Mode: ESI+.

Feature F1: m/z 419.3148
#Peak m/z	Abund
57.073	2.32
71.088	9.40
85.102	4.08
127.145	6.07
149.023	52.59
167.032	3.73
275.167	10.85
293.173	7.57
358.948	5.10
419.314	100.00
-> Best ion formula, uncertain: C26H43O4+. This spectrum alone may not be enough to confirm it. tR 572 s.
Chance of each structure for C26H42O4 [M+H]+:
- Diisononyl phthalate, CC(C)CCCCCCOC(=O)c1ccccc1C(=O)OCCCCCCC(C)C, p=0.25
- Bis(3,5,5-trimethylhexyl) phthalate, CC(CCOC(=O)c1ccccc1C(=O)OCCC(C)CC(C)(C)C)CC(C)(C)C, p=0.05
- Dinonyl phthalate, CCCCCCCCCOC(=O)c1ccccc1C(=O)OCCCCCCCCC, p=0.03
- none of these, p=0.67
Peak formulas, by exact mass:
- 85.102 = C6H13+
- 149.023 = C8H5O3+
- 419.314 = C26H43O4+ precursor

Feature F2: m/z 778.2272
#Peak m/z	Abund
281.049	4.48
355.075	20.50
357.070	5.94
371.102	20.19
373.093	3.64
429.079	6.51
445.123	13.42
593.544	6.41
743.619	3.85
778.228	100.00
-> Reads as siloxane background ion. tR 401 s.

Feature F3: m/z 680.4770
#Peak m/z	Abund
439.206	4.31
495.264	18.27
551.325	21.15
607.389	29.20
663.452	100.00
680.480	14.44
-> Likely Tris(2,4-di-tert-butylphenyl)phosphate, CC(C)(C)c1ccc(OP(=O)(Oc2ccc(C(C)(C)C)cc2C(C)(C)C)Oc2ccc(C(C)(C)C)cc2C(C)(C)C)c(C(C)(C)C)c1 (C42H63O4P, [M+NH4]+). tR 590 s.
Chance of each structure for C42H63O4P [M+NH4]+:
- Tris(2,4-di-tert-butylphenyl)phosphate, CC(C)(C)c1ccc(OP(=O)(Oc2ccc(C(C)(C)C)cc2C(C)(C)C)Oc2ccc(C(C)(C)C)cc2C(C)(C)C)c(C(C)(C)C)c1, p=0.73
- tris(3,5-ditert-butylphenyl) phosphate, CC(C)(C)c1cc(OP(=O)(Oc2cc(C(C)(C)C)cc(C(C)(C)C)c2)Oc2cc(C(C)(C)C)cc(C(C)(C)C)c2)cc(C(C)(C)C)c1, p=0.04
- none of these, p=0.23
Peak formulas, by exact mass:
- 439.206 = C26H32O4P+
- 495.264 = C30H40O4P+
- 607.389 = C38H56O4P+ loss of C4H11N
- 663.452 = C42H64O4P+ loss of NH3
- 680.480 = C42H67NO4P+ precursor

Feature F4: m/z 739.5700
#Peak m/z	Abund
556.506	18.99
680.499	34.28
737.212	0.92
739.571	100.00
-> Likely formula C40H81N2O6P ([M+Na]+, ion C40H81N2NaO6P+). tR 384 s.
Peak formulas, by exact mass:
- 680.499 = C37H72NNaO6P+ loss of C3H9N
- 739.571 = C40H81N2NaO6P+ precursor

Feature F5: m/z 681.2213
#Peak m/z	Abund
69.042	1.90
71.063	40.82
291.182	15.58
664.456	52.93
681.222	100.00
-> Best ion formula, uncertain: C40H30N6NaO4+. tR 236 s.

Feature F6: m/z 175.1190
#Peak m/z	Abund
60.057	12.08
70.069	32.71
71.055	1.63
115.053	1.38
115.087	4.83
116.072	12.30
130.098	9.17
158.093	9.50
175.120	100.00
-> The ion is C6H15N4O2+. tR 470 s.

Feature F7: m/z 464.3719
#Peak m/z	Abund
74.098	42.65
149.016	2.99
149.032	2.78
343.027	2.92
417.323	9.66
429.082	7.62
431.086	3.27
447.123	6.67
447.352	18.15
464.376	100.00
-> Best ion formula, uncertain: C28H50NO4+. A better scan would help confirm this. tR 312 s.

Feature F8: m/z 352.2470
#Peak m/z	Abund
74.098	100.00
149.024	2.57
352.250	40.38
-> Best ion formula, uncertain: C20H34NO4+. A better scan would help confirm this. tR 736 s.

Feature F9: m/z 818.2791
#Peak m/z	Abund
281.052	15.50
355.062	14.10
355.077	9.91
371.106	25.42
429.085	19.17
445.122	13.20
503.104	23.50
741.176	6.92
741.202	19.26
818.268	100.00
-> Reads as siloxane background ion. tR 433 s.

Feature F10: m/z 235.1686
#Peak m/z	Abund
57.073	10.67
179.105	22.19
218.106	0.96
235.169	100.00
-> Best ion formula, uncertain: C15H23O2+. tR 423 s.

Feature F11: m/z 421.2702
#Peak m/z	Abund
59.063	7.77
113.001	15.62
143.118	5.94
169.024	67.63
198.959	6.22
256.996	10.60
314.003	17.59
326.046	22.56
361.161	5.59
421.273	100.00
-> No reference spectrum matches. No formula scored well. By mass alone: 169.024 C6H5N2O4+, 143.118 C7H15N2O+. tR 202 s.

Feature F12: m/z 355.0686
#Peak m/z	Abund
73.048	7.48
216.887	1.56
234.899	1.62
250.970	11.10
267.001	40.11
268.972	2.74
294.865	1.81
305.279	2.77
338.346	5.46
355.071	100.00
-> Reads as siloxane background ion. tR 234 s.

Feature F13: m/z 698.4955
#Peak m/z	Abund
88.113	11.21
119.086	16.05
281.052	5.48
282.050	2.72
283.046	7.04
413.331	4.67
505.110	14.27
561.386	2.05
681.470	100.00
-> Best ion formula, uncertain: C42H68NO7+. tR 369 s.
Chance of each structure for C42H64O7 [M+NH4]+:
- CCCCCCCCCCCCCCCCCC(=O)OCC(O)C1OC(c2ccc(C)c(C)c2)OC2COC(c3ccc(C)c(C)c3)OC21, p=0.13
- none of these, p=0.87
Peak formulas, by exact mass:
- 119.086 = C9H11+
- 681.470 = C42H65O7+ loss of NH3

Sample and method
Sample metadata: material: lipid standards; run type: standard; method: QTOF positive mode
Title: Metabolomics Workbench ST000722 - GNPS - Metabolomics of Diapause in Aedes albopictus
Repository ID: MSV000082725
